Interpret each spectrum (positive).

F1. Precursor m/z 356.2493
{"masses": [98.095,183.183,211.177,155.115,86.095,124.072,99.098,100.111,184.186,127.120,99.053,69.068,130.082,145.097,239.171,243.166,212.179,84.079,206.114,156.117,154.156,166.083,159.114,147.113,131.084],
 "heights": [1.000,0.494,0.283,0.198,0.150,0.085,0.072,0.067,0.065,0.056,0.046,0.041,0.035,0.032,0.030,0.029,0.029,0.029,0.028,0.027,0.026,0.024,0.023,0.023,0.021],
 "assignment": ["C6H12N+","C11H23N2+","C12H23N2O+","C8H15N2O+","C5H12N+","","","C6H14N+","","C7H15N2+","C4H7N2O+","C5H9+","","","","","","","","","","","","",""]}
What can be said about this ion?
Best ion formula, uncertain: C18H34N3O4+. This scan alone may not settle the call. It comes off at 248 s.

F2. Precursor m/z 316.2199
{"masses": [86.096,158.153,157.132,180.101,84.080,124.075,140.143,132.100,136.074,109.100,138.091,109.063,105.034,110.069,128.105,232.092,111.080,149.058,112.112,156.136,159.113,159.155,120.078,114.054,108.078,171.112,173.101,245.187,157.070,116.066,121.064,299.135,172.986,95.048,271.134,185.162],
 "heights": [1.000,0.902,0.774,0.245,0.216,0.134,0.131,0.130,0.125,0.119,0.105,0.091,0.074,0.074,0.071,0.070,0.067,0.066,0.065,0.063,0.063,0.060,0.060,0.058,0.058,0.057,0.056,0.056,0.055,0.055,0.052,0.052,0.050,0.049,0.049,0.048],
 "assignment": ["C5H12N+","C9H20NO+","C8H17N2O+","","C5H10N+","C7H10NO+","C9H18N+","C6H14NO2+","C8H10NO+","C8H13+","C8H12NO+","C7H9O+","C7H5O+","C5H8N3+","C7H14NO+","","C7H11O+","C9H9O2+","C7H14N+","C9H18NO+","C7H15N2O2+","","C8H10N+","C5H8NO2+","C7H10N+","C8H15N2O2+","","","","","C8H9O+","","","C6H7O+","","C10H21N2O+"]}
What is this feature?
Best ion formula, uncertain: C15H30N3O4+. This scan alone may not settle the call. It comes off at 221 s.

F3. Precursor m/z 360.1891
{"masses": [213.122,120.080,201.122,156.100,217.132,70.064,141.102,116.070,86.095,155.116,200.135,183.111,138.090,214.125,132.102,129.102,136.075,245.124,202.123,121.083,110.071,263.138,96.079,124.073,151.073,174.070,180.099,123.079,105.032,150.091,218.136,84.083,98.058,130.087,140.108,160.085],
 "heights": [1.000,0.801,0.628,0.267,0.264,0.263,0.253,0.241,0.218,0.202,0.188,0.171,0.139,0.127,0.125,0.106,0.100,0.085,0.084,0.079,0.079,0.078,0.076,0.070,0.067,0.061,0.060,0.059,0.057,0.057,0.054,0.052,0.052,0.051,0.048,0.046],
 "assignment": ["C10H17N2O3+","C8H10N+","C9H17N2O3+","C8H14NO2+","C13H17N2O+","C4H8N+","C7H13N2O+","C5H10NO2+","C5H12N+","C8H15N2O+","","C9H15N2O2+","C8H12NO+","","C6H14NO2+","C6H13N2O+","C8H10NO+","C14H17N2O2+","","","C5H8N3+","C14H19N2O3+ (C5H7NO lost)","C6H10N+","","","","","","C7H5O+","C9H12NO+","","","C5H8NO+","C6H12NO2+","","C9H10N3+"]}
Best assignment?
[M+H]+ of C19H25N3O4; probably Phe-Pro-Pro, NC(Cc1ccccc1)C(=O)N1CCCC1C(=O)N1CCCC1C(=O)O or a near isomer. It comes off at 217 s.
Possible structures for C19H25N3O4 [M+H]+ (probability): Phe-Pro-Pro, NC(Cc1ccccc1)C(=O)N1CCCC1C(=O)N1CCCC1C(=O)O: 76%; none of these: 24%

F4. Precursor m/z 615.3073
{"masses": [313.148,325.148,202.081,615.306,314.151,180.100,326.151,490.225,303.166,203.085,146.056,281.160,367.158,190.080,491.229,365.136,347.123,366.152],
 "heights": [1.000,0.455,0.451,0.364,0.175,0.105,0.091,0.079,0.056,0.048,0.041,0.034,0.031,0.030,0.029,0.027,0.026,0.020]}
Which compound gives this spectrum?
Tentatively Urobilinogen, CCC1=C(C)C(Cc2[nH]c(Cc3[nH]c(CC4NC(=O)C(C)=C4CC)c(C)c3CCC(=O)O)c(CCC(=O)O)c2C)NC1=O (C33H44N4O6, [M+Na]+). It comes off at 323 s.
Possible structures for C33H44N4O6 [M+Na]+ (probability): Urobilinogen, CCC1=C(C)C(Cc2[nH]c(Cc3[nH]c(CC4NC(=O)C(C)=C4CC)c(C)c3CCC(=O)O)c(CCC(=O)O)c2C)NC1=O: 56%; CCC1=C(C)C(Cc2[nH]c(Cc3[nH]c(CC4NC(=O)C(CC)=C4C)c(C)c3CCC(=O)O)c(CCC(=O)O)c2C)NC1=O: 16%; none of these: 28%

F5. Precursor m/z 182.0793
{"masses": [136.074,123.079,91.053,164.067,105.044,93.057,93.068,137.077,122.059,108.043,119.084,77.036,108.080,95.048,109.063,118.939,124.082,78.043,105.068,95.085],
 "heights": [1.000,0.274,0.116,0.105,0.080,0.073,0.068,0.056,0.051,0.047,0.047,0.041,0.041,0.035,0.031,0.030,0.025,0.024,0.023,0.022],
 "assignment": ["C8H10NO+ (CH2O2 lost)","","C7H7+ (C2H5NO3 lost)","","","","C7H9+ (C2H3NO3 lost)","","C7H8NO+ (C2H4O2 lost)","C6H6NO+ (C3H6O2 lost)","","C6H5+","C7H10N+ (C2H2O3 lost)","","","","","","",""]}
Best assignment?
C9H12NO3+; most likely C9H11NO3 as [M+H]+. No structure assigned. It comes off at 224 s.

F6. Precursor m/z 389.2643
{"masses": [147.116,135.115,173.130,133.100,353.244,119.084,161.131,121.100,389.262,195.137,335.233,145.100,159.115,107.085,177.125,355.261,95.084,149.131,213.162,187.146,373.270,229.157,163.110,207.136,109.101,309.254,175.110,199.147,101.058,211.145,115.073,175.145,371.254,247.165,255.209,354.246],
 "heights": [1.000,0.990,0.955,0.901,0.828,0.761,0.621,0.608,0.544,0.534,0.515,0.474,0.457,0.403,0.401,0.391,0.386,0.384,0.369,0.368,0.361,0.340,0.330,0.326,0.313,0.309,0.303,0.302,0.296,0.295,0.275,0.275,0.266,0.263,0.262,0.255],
 "assignment": ["C11H15+","C10H15+","C13H17+","C10H13+","C24H33O2+ (2 H2O lost)","C9H11+","C12H17+","C9H13+","precursor","C12H19O2+","C24H31O+ (3 H2O lost)","C11H13+","C12H15+","C8H11+","C12H17O+","","C7H11+","C11H17+","C16H21+","C14H19+","","C16H21O+","C11H15O+","C13H19O2+","C8H13+","C23H33+ (CH4O4 lost)","C12H15O+","C15H19+","C5H9O2+","C16H19+","C6H11O2+","","C24H35O3+ (H2O lost)","C16H23O2+","C19H27+",""]}
What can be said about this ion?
Best ion formula, uncertain: C24H37O4+. This scan alone may not settle the call. It comes off at 318 s.

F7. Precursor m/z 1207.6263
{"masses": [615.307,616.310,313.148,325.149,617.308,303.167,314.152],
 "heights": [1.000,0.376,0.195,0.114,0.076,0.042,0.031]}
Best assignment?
Best ion formula, uncertain: C66H88N8NaO12+. Another ion of the same compound would help confirm this. Much of the strong signal is not assigned to this ion. It comes off at 326 s.

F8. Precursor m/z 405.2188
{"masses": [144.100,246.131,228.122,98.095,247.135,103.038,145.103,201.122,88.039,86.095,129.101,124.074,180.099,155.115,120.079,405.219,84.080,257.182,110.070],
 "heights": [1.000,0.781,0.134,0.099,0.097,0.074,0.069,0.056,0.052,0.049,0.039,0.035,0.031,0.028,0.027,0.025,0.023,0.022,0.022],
 "assignment": ["C7H14NO2+","C11H20NO5+","C11H18NO4+","C6H12N+","","C4H7O3+","","C9H17N2O3+","C3H6NO2+","C5H12N+","","","","","","precursor","","",""]}
What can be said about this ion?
C18H33N2O8+; most likely C18H32N2O8 as [M+H]+. No structure assigned. Likely class: Carboxylic acids and derivatives. It comes off at 219 s.

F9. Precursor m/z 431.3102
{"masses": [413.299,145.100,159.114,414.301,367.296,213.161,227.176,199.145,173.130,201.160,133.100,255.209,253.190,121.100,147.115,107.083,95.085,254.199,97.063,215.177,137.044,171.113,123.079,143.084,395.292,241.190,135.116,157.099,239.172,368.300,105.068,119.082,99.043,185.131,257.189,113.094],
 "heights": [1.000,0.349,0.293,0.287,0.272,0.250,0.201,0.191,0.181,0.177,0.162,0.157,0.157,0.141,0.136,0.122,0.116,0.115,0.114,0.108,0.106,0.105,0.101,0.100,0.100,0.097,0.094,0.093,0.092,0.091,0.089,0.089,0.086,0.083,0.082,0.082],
 "assignment": ["C27H41O3+ (H2O lost)","C11H13+","C12H15+","","C26H39O+ (CH2O2 + H2O lost)","C16H21+","C17H23+","C15H19+","C13H17+","C15H21+","C10H13+","C19H27+","C19H25+","C9H13+","C11H15+","C8H11+","C7H11+","","C6H9O+","C16H23+","","","","C11H11+","C27H39O2+ (2 H2O lost)","","C10H15+","C12H13+","","","C8H9+","","C5H7O2+","C14H17+","C18H25O+","C7H13O+"]}
Best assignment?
[M+H-2H2O]+ of C27H46O6; probably CC(CCCC(CO)C(=O)O)C1CCC2C3C(O)CC4CC(O)CCC4(C)C3CC(O)C12C or a near isomer. Likely class: Steroids and steroid derivatives. It comes off at 331 s.
Possible structures for C27H46O6 [M+H-2H2O]+ (probability): CC(CCCC(CO)C(=O)O)C1CCC2C3C(O)CC4CC(O)CCC4(C)C3CC(O)C12C: 31%; CC(CCC(O)C(C)C(=O)O)C1CCC2C3C(O)CC4CC(O)CCC4(C)C3CC(O)C12C: 7%; CC(CC(O)CC(C)C1CCC2C3C(O)CC4CC(O)CCC4(C)C3CC(O)C12C)C(=O)O: 4%; none of these: 58%

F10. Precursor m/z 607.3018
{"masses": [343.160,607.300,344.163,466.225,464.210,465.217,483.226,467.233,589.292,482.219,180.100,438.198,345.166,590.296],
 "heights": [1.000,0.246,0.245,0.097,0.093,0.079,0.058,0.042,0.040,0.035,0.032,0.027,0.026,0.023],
 "assignment": ["","","","C26H32N3O5+","C26H30N3O5+","C30H29N2O3+","C30H31N2O4+","C30H31N2O3+","","","","","",""]}
Annotation?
C33H43N4O7+; most likely C33H42N4O7 as [M+H]+. No structure assigned. It comes off at 250 s.

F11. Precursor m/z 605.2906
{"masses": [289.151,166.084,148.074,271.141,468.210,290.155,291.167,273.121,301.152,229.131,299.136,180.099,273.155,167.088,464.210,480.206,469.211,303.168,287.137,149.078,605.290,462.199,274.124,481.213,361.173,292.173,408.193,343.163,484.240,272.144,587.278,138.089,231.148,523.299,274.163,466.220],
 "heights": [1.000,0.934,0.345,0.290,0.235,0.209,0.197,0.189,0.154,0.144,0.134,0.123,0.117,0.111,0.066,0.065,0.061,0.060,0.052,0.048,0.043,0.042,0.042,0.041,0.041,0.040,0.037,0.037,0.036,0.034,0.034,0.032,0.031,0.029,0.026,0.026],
 "assignment": ["","C9H12NO2+","C9H10NO+","","","","","C15H17N2O3+","","C14H17N2O+","","C10H14NO2+","","","C26H30N3O5+","C26H30N3O6+","","","C16H19N2O3+","","precursor","","","","","","","","","","","","","","",""]}
Best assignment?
C33H41N4O7+; most likely C33H40N4O7 as [M+H]+. No structure assigned. Likely class: Tetrapyrroles and derivatives. It comes off at 310 s.

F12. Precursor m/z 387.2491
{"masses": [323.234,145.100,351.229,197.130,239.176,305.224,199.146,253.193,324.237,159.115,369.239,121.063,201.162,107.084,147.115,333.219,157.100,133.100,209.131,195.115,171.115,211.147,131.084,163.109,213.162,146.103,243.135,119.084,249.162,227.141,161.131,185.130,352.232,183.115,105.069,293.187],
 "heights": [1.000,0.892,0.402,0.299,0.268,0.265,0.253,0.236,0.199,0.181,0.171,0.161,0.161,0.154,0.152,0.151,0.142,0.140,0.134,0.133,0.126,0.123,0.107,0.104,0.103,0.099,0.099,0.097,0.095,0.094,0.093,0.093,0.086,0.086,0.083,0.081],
 "assignment": ["C23H31O+ (CH2O2 + H2O lost)","C11H13+","C24H31O2+ (2 H2O lost)","C15H17+","C18H23+","C23H29+ (CH6O4 lost)","C15H19+","C19H25+","","C12H15+","C24H33O3+ (H2O lost)","C8H9O+","C15H21+","C8H11+","C11H15+","C24H29O+ (3 H2O lost)","C12H13+","C10H13+","C16H17+","C15H15+","C13H15+","C16H19+","C10H11+","C11H15O+","C16H21+","","C16H19O2+","C9H11+","","C16H19O+","C12H17+","C14H17+","","C14H15+","C8H9+","C21H25O+ (C3H10O3 lost)"]}
What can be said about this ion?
The ion is C24H35O4+. This scan alone may not settle the call. It comes off at 336 s.

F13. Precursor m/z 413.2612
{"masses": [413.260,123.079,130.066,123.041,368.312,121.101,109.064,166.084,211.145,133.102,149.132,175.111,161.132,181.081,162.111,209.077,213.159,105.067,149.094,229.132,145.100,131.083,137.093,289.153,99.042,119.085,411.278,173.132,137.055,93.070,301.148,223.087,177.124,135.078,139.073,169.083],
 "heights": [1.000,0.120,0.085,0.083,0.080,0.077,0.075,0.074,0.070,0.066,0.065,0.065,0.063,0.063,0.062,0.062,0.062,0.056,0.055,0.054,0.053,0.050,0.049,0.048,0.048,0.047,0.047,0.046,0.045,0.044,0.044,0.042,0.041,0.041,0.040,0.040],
 "assignment": ["precursor","","","C5H8NaO2+","","C9H13+","C7H9O+","","","C10H13+","C11H17+","C12H15O+","C12H17+","C8H14NaO3+","","C9H14NaO4+","","","","","C11H13+","","","","","C9H11+","","C13H17+","C6H10NaO2+","C7H9+","","","","","",""]}
What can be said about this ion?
Best ion formula, uncertain: C24H38NaO4+. Another ion of the same compound would help confirm this. It comes off at 333 s.

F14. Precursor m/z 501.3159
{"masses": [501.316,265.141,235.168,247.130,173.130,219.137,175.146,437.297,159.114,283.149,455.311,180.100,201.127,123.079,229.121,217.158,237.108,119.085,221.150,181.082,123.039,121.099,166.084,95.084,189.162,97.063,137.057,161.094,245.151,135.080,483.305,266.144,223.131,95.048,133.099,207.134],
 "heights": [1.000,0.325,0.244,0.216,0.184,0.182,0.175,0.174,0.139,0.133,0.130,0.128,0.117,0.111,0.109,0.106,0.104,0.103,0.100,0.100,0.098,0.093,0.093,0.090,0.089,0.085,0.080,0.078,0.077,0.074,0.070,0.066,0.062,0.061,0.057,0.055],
 "assignment": ["precursor","C15H21O4+","C15H23O2+","C15H19O3+","C13H17+","C14H19O2+","C13H19+","C29H41O3+ (CH2O2 + H2O lost)","C12H15+","C15H23O5+","C29H43O4+ (CH2O2 lost)","","C14H17O+","","C15H17O2+","C15H21O+","C13H17O4+","C9H11+","C14H21O2+","","","C9H13+","","C7H11+","C14H21+","C6H9O+","C8H9O2+","C11H13O+","C16H21O2+","C9H11O+","C30H43O5+ (H2O lost)","","C13H19O3+","C6H7O+","C10H13+","C13H19O2+"]}
Best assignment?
C30H45O6+; most likely C30H44O6 as [M+H]+. No structure assigned. Likely class: Prenol lipids. This scan alone may not settle the call. It comes off at 334 s.

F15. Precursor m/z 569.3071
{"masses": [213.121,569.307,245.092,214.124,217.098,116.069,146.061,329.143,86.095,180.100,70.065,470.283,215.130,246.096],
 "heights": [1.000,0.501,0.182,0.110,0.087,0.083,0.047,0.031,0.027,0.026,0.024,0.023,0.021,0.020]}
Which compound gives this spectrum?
Best ion formula, uncertain: C24H50NaO13+. Another ion of the same compound would help confirm this. Much of the strong signal is not assigned to this ion. It comes off at 233 s.

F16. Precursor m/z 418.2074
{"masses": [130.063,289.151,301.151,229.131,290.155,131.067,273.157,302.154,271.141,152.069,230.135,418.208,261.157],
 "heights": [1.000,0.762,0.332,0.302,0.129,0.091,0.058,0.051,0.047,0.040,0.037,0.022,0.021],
 "assignment": ["C9H8N+","C16H21N2O3+","C17H21N2O3+","C14H17N2O+","","","C16H21N2O2+","","C16H19N2O2+","","","precursor",""]}
Annotation?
C25H28N3O3+; most likely C25H27N3O3 as [M+H]+. No structure assigned. It comes off at 327 s.

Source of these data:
Species: Homo sapiens
MS platform: maXis
Study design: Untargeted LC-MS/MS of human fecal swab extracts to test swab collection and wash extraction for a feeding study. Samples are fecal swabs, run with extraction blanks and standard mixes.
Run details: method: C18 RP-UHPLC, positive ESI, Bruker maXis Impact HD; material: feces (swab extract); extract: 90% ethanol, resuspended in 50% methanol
Project: feeding study
